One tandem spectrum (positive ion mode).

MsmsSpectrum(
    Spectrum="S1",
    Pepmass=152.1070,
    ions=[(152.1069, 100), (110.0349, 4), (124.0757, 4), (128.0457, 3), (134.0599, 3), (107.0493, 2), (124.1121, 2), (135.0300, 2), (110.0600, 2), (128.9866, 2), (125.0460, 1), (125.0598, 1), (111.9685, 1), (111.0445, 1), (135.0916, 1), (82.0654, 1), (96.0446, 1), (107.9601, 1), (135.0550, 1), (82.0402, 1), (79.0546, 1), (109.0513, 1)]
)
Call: Tentative composition C9H14NO+. Eluted at 0.5 min.

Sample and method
Source given for the study: environmental samples
Mass spectrometer: Q Exactive
Method: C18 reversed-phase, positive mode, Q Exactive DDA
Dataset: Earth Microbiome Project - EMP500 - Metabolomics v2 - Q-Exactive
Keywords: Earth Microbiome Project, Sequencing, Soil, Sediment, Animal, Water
